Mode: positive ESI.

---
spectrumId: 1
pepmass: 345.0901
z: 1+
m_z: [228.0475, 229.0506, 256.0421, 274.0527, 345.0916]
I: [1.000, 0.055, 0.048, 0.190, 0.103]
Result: Likely formula C17H16N2O4S ([M+H]+, ion C17H17N2O4S+). A better scan would help confirm this. Estimated probability 0.75. Elutes at 266 s.
Assigned peaks: 345.0916 precursor | 274.0527 C14H12NO3S+ | 256.0421 C14H10NO2S+ | 228.0475 C13H10NOS+

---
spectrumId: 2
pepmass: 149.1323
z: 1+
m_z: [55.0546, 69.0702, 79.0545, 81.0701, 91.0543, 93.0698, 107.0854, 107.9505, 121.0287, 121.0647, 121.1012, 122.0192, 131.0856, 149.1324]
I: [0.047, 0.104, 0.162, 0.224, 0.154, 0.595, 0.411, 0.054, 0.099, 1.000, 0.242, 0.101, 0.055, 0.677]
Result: Ion formula C11H17+; adduct and structure open. Estimated probability 1.00. Elutes at 267 s.
Assigned peaks: 149.1324 precursor | 121.1012 C9H13+ | 107.0854 C8H11+ | 93.0698 C7H9+ | 91.0543 C7H7+ | 81.0701 C6H9+ | 79.0545 C6H7+ | 69.0702 C5H9+ | 55.0546 C4H7+

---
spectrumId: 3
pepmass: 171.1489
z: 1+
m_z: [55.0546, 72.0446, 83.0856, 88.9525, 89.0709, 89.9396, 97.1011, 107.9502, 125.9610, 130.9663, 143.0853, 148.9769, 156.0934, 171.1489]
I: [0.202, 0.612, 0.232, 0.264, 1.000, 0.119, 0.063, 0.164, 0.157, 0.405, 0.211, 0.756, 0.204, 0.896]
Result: Tentatively 3-Cyclohexyl-1,1-dimethylurea, CN(C)C(=O)NC1CCCCC1 (C9H18N2O, [M+H]+). Elutes at 268 s.

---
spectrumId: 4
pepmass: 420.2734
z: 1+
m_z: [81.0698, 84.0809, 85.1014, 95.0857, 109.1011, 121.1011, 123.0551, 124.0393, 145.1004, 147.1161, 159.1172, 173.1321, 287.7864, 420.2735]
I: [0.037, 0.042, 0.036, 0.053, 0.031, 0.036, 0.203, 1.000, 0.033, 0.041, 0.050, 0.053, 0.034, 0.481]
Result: Tentative formulas, best first: C24H38NO5+ (score 0.75, explains 87%). If C24H38NO5+: fragment formulas: 173.1321 C13H17+, 159.1172 C12H15+, 147.1161 C11H15+, 95.0857 C7H11+. Elutes at 268 s.

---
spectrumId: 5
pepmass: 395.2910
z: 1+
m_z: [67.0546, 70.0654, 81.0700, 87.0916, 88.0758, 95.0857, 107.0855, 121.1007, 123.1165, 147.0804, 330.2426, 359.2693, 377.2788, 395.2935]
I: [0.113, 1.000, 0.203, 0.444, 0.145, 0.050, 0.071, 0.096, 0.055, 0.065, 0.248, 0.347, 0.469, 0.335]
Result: Likely formula C22H38N2O4 ([M+H]+, ion C22H39N2O4+). Estimated probability 0.83. Elutes at 269 s.
Assigned peaks: 395.2935 precursor | 377.2788 C22H37N2O3+ | 359.2693 C22H35N2O2+ | 330.2426 C21H32NO2+ | 147.0804 C10H11O+ | 123.1165 C9H15+ | 121.1007 C9H13+ | 107.0855 C8H11+ | 95.0857 C7H11+ | 88.0758 C4H10NO+ | 87.0916 C4H11N2+ | 81.0700 C6H9+ | 70.0654 C4H8N+ | 67.0546 C5H7+

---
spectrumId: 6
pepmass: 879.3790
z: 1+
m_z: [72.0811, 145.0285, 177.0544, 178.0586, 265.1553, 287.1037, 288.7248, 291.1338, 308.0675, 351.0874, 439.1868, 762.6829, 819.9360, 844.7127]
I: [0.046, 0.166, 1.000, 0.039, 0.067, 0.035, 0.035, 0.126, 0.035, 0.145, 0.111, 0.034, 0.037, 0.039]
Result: Likely formula C48H54N4O12 ([M+H]+, ion C48H55N4O12+). A better scan would help confirm this. Estimated probability 0.89. Elutes at 269 s.
Assigned peaks: 439.1868 C24H27N2O6+ | 291.1338 C15H19N2O4+ | 265.1553 C14H21N2O3+ | 177.0544 C10H9O3+ | 145.0285 C9H5O2+ | 72.0811 C4H10N+
Possible structures for C48H54N4O12 [M+H]+ (probability): COc1cc(C=CC(=O)NCCCCNC(=O)C=Cc2cc(OC)c3c(c2)C(C(=O)NCCCCNC(=O)C=Cc2ccc(O)c(OC)c2)C(c2ccc(O)c(OC)c2)O3)ccc1O (in silico) 11% | none of these 89%

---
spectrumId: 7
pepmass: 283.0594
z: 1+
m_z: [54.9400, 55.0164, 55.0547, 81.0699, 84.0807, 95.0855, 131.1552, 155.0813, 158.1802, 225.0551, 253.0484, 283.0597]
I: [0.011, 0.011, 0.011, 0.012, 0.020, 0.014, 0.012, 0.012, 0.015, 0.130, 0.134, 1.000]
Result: Neutral losses: CH2O to 253.0484. Low-mass fragments fit 155.0813 C7H11N2O2+, 95.0855 C7H11+, 84.0807 C5H10N+, 81.0699 C6H9+, 55.0547 C4H7+. Elutes at 269 s.

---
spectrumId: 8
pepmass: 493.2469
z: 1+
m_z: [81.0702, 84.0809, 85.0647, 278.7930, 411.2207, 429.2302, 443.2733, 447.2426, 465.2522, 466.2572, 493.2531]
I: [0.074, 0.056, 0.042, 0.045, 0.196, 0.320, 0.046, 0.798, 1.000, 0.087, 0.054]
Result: Neutral losses: CO to 465.2522, CH2O2 to 447.2426, CH2O2 + H2O to 429.2302. Tentative formulas, best first: C32H33N2O3+ (score 0.59, explains 83%). If right, neutral C32H32N2O3, [M+H]+. If C32H33N2O3+: assigned ions: 465.2522 C31H33N2O2+, 447.2426 C31H31N2O+, 85.0647 C5H9O+, 84.0809 C5H10N+, 81.0702 C6H9+. Elutes at 271 s.

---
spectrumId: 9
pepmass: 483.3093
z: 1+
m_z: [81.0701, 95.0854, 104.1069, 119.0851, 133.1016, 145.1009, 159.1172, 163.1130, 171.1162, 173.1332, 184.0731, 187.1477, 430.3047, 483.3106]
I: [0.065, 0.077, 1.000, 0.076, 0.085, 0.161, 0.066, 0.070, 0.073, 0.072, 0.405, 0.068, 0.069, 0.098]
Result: Low-mass fragments fit 173.1332 C13H17+, 171.1162 C13H15+, 159.1172 C12H15+, 145.1009 C11H13+, 133.1016 C10H13+, 119.0851 C9H11+, 104.1069 C5H14NO+, 95.0854 C7H11+, 81.0701 C6H9+. Elutes at 271 s.

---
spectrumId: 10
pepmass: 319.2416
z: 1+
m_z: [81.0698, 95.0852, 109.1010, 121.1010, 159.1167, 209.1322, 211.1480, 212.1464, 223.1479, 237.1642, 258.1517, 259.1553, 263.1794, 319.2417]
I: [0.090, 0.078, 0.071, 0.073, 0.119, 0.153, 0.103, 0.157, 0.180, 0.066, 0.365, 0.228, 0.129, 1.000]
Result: Tentative composition C24H31+. A better scan would help confirm this. Estimated probability 0.89. Elutes at 271 s.
Assigned peaks: 319.2417 precursor | 263.1794 C20H23+ | 237.1642 C18H21+ | 223.1479 C17H19+ | 211.1480 C16H19+ | 209.1322 C16H17+ | 159.1167 C12H15+ | 121.1010 C9H13+ | 109.1010 C8H13+ | 95.0852 C7H11+ | 81.0698 C6H9+

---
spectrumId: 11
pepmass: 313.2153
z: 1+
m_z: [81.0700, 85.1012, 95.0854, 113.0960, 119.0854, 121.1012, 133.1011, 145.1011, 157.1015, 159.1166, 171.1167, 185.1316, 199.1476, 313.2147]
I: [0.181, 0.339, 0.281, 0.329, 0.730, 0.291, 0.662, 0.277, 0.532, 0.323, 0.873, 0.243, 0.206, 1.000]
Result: Tentative composition C21H29O2+. Estimated probability 0.81. Elutes at 272 s.
Assigned peaks: 313.2147 precursor | 199.1476 C15H19+ | 185.1316 C14H17+ | 171.1167 C13H15+ | 159.1166 C12H15+ | 157.1015 C12H13+ | 145.1011 C11H13+ | 133.1011 C10H13+ | 121.1012 C9H13+ | 119.0854 C9H11+ | 113.0960 C7H13O+ | 95.0854 C7H11+ | 85.1012 C6H13+ | 81.0700 C6H9+

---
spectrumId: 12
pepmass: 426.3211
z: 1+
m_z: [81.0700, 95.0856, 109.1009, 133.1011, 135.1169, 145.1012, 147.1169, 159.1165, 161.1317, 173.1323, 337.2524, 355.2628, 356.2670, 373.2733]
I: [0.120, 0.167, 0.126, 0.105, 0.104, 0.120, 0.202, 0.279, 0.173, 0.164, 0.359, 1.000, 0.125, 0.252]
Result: Likely Muricholic acid, CC(CCC(=O)O)C1CCC2C3C(O)C(O)C4CC(O)CCC4(C)C3CCC12C (C24H40O5, [M+NH4]+). Class: Steroids and steroid derivatives. Estimated probability 0.73. Elutes at 272 s.
Assigned peaks: 373.2733 C24H37O3+ | 355.2628 C24H35O2+ | 337.2524 C24H33O+ | 173.1323 C13H17+ | 161.1317 C12H17+ | 159.1165 C12H15+ | 147.1169 C11H15+ | 145.1012 C11H13+ | 135.1169 C10H15+ | 133.1011 C10H13+ | 109.1009 C8H13+ | 95.0856 C7H11+ | 81.0700 C6H9+
Possible structures for C24H40O5 [M+NH4]+ (probability): Muricholic acid, CC(CCC(=O)O)C1CCC2C3C(O)C(O)C4CC(O)CCC4(C)C3CCC12C 73% | CC(CCC(=O)O)C1CCC2C3C(O)CC4CC(O)CCC4(C)C3C(O)CC12C 5% | none of these 22%

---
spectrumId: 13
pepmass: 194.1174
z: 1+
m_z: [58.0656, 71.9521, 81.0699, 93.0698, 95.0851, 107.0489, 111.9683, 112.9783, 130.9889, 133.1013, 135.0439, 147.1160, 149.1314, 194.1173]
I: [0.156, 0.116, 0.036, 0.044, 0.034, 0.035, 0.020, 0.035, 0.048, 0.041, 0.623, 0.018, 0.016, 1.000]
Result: Likely formula C11H16NO2 ([M]+, ion C11H16NO2+). Estimated probability 0.78. Elutes at 274 s.
Assigned peaks: 194.1173 precursor | 135.0439 C8H7O2+ | 133.1013 C10H13+ | 107.0489 C7H7O+ | 95.0851 C7H11+ | 93.0698 C7H9+ | 81.0699 C6H9+ | 58.0656 C3H8N+
Possible structures for C11H16NO2 [M]+ (probability): (4-carboxyphenyl)methyl-trimethylazanium, C[N+](C)(C)Cc1ccc(C(=O)O)cc1 48% | (3-carboxyphenyl)methyl-trimethylazanium, C[N+](C)(C)Cc1cccc(C(=O)O)c1 3% | none of these 49%

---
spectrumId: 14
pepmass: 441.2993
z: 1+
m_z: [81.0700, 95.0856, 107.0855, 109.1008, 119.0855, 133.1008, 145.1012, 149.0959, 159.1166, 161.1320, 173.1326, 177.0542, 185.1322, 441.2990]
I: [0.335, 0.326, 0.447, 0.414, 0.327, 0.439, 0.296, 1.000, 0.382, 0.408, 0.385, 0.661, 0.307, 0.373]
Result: Low-mass fragments fit 173.1326 C13H17+, 161.1320 C12H17+, 159.1166 C12H15+, 149.0959 C10H13O+, 145.1012 C11H13+, 133.1008 C10H13+, 119.0855 C9H11+, 109.1008 C8H13+, 107.0855 C8H11+, 95.0856 C7H11+, 81.0700 C6H9+. Elutes at 274 s.

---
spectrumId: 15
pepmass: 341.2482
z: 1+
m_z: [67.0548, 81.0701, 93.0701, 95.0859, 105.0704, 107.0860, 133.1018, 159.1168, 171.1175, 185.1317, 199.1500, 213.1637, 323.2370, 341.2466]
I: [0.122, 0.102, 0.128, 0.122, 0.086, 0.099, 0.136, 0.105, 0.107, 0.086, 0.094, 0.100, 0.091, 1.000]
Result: Tentative composition C23H33O2+. Estimated probability 0.70. Elutes at 275 s.
Assigned peaks: 341.2466 precursor | 323.2370 C23H31O+ | 213.1637 C16H21+ | 185.1317 C14H17+ | 171.1175 C13H15+ | 159.1168 C12H15+ | 133.1018 C10H13+ | 107.0860 C8H11+ | 105.0704 C8H9+ | 95.0859 C7H11+ | 93.0701 C7H9+ | 81.0701 C6H9+ | 67.0548 C5H7+
Possible structures for C23H36O4 [M+H-2H2O]+ (probability): Nor-3k, 7a-COOH, CC(CC(=O)O)C1CCC2C3C(O)CC4CC(=O)CCC4(C)C3CCC12C 15% | none of these 85%

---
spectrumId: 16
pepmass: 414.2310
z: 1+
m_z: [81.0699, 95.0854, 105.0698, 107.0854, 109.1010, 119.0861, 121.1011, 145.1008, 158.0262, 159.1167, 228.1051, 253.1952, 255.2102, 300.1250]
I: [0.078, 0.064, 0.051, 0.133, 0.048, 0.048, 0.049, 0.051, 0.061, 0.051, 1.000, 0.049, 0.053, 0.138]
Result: Low-mass fragments fit 159.1167 C12H15+, 145.1008 C11H13+, 107.0854 C8H11+, 105.0698 C8H9+, 95.0854 C7H11+, 81.0699 C6H9+. Tentative formulas, best first: C21H36NO5S+ (score 0.50, explains 100%). Elutes at 277 s.

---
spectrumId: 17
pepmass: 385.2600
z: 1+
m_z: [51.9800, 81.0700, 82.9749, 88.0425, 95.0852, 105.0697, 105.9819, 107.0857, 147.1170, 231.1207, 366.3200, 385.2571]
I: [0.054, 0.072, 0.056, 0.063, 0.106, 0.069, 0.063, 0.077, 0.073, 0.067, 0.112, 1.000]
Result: Tentative composition C21H37O6+. A better scan would help confirm this. Elutes at 277 s.

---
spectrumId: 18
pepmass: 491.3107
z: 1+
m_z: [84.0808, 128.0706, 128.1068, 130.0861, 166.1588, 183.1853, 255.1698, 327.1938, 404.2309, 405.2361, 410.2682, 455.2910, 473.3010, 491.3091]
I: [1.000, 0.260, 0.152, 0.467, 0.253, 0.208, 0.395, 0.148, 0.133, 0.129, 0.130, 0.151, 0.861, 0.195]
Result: Tentative composition C27H43N2O6+. Estimated probability 0.77. Elutes at 278 s.
Assigned peaks: 491.3091 precursor | 473.3010 C27H41N2O5+ | 455.2910 C27H39N2O4+ | 410.2682 C26H36NO3+ | 404.2309 C22H32N2O5+• | 327.1938 C21H27O3+ | 255.1698 C13H23N2O3+ | 183.1853 C11H23N2+ | 166.1588 C11H20N+ | 130.0861 C6H12NO2+ | 128.1068 C7H14NO+ | 128.0706 C6H10NO2+ | 84.0808 C5H10N+

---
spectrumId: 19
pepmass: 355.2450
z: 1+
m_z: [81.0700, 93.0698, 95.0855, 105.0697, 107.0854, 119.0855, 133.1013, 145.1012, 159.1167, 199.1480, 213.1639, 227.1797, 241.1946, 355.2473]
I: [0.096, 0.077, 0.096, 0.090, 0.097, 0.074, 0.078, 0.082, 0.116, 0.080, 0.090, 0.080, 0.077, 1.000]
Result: Low-mass fragments fit 159.1167 C12H15+, 145.1012 C11H13+, 133.1013 C10H13+, 119.0855 C9H11+, 107.0854 C8H11+, 105.0697 C8H9+, 95.0855 C7H11+, 93.0698 C7H9+, 81.0700 C6H9+. Tentative formulas, best first: C24H35S+ (score 0.08, explains 95%). Elutes at 280 s.

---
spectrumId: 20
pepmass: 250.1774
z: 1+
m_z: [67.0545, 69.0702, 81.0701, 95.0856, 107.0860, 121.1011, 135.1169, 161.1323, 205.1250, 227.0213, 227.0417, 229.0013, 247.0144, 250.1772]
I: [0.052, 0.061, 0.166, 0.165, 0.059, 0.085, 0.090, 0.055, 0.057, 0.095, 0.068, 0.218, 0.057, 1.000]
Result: Likely formula C13H25NO2 ([M+Na]+, ion C13H25NNaO2+). This ion alone may not settle the call. Estimated probability 0.79. Elutes at 281 s.
Assigned peaks: 250.1772 precursor | 161.1323 C12H17+ | 135.1169 C10H15+ | 121.1011 C9H13+ | 107.0860 C8H11+ | 95.0856 C7H11+ | 81.0701 C6H9+ | 69.0702 C5H9+ | 67.0545 C5H7+

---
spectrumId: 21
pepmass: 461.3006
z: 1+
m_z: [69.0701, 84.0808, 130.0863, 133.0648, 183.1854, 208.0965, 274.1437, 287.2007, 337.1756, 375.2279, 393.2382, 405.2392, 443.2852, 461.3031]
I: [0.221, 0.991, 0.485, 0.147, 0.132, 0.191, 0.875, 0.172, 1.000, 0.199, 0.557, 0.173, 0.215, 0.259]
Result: Likely formula C26H40N2O5 ([M+H]+, ion C26H41N2O5+). Estimated probability 0.87. Elutes at 282 s.
Assigned peaks: 461.3031 precursor | 405.2392 C22H33N2O5+ | 393.2382 C21H33N2O5+ | 375.2279 C21H31N2O4+ | 337.1756 C17H25N2O5+ | 287.2007 C19H27O2+ | 274.1437 C16H20NO3+ | 208.0965 C11H14NO3+ | 183.1854 C11H23N2+ | 133.0648 C9H9O+ | 130.0863 C6H12NO2+ | 84.0808 C5H10N+ | 69.0701 C5H9+

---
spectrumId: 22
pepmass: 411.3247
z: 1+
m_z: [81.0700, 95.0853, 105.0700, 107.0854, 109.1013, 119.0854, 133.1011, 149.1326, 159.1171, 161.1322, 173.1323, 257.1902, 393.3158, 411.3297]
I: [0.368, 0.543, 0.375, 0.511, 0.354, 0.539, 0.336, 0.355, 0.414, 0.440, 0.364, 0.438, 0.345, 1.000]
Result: Neutral losses: H2O to 393.3158. Low-mass fragments fit 173.1323 C13H17+, 161.1322 C12H17+, 159.1171 C12H15+, 149.1326 C11H17+, 133.1011 C10H13+, 119.0854 C9H11+, 109.1013 C8H13+, 107.0854 C8H11+, 105.0700 C8H9+, 95.0853 C7H11+, 81.0700 C6H9+. Elutes at 283 s.

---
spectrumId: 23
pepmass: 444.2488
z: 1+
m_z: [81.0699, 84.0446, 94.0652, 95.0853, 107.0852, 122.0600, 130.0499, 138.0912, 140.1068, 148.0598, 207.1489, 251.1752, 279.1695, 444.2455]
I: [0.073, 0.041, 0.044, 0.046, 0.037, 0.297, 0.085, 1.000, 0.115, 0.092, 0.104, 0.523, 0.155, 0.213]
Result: Tentative formulas, best first: C24H34N3O5+ (score 0.68, explains 92%). If right, neutral C24H33N3O5, [M+H]+. If C24H34N3O5+: assigned ions: 279.1695 C15H23N2O3+, 251.1752 C14H23N2O2+, 207.1489 C12H19N2O+, 148.0598 C5H10NO4+, 140.1068 C8H14NO+, 138.0912 C8H12NO+, 130.0499 C5H8NO3+, 122.0600 C7H8NO+, 95.0853 C7H11+, 94.0652 C6H8N+, 84.0446 C4H6NO+, 81.0699 C6H9+. Elutes at 283 s.

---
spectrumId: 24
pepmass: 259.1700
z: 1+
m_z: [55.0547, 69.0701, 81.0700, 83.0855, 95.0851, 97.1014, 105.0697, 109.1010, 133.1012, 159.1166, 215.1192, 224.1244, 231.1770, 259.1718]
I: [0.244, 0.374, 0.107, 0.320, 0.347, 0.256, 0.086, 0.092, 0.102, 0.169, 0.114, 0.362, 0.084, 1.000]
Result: Low-mass fragments fit 159.1166 C12H15+, 133.1012 C10H13+, 109.1010 C8H13+, 105.0697 C8H9+, 97.1014 C7H13+, 95.0851 C7H11+, 83.0855 C6H11+, 81.0700 C6H9+, 69.0701 C5H9+, 55.0547 C4H7+. Elutes at 284 s.

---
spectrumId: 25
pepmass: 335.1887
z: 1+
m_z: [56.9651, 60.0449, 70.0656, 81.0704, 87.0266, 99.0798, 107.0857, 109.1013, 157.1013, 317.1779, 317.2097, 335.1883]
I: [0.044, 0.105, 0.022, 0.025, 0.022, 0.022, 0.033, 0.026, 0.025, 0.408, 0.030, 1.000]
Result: Tentative composition C19H28ClN2O+. A better scan would help confirm this. Estimated probability 0.80. Elutes at 286 s.
Assigned peaks: 335.1883 precursor | 317.1779 C19H26ClN2+ | 157.1013 C12H13+ | 109.1013 C8H13+ | 107.0857 C8H11+ | 99.0798 C6H11O+ | 81.0704 C6H9+ | 70.0656 C4H8N+ | 60.0449 C2H6NO+

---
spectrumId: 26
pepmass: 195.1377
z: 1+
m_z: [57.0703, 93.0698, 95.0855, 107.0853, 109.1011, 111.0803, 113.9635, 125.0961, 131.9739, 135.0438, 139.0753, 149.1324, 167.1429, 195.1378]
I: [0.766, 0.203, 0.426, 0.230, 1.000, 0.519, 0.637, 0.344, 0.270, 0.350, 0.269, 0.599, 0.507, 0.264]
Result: Likely formula C12H18O2 ([M+H]+, ion C12H19O2+). Estimated probability 0.73. Elutes at 287 s.
Assigned peaks: 195.1378 precursor | 167.1429 C11H19O+ | 149.1324 C11H17+ | 139.0753 C8H11O2+ | 125.0961 C8H13O+ | 111.0803 C7H11O+ | 109.1011 C8H13+ | 107.0853 C8H11+ | 95.0855 C7H11+ | 93.0698 C7H9+ | 57.0703 C4H9+

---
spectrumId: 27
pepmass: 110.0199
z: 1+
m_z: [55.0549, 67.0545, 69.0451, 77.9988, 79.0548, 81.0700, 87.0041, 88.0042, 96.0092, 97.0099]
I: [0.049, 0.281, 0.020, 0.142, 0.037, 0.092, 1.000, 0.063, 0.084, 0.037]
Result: Unassigned. Elutes at 290 s.

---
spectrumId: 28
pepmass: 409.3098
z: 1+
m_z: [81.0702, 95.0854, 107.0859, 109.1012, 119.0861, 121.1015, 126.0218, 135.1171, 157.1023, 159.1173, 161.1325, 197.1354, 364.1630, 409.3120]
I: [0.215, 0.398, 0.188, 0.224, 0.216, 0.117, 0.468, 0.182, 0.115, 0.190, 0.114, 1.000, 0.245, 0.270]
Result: Ion formula C28H41O2+; adduct and structure open. Estimated probability 0.99. Elutes at 290 s.
Assigned peaks: 409.3120 precursor | 161.1325 C12H17+ | 159.1173 C12H15+ | 135.1171 C10H15+ | 121.1015 C9H13+ | 119.0861 C9H11+ | 109.1012 C8H13+ | 107.0859 C8H11+ | 95.0854 C7H11+ | 81.0702 C6H9+

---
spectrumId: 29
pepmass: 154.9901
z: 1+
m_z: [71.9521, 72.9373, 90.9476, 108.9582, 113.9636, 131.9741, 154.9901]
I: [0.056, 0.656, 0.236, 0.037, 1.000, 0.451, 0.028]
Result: Likely inorganic or metal-containing ion. Estimated probability 0.80. Elutes at 294 s.

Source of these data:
Source: Mus musculus
Mass spectrometer: Q Exactive
Run details: material: stool; extract: methanol-water (1:1); method: C18 reverse phase, positive mode, Q Exactive; strain: C57BL/6N; latitude and longitude as deposited: 42.06 N, 87.67 W; treatment: BBS (control); time: post stress; sleep: ad libitum
Data set: ONR Primary - Stool
Accession: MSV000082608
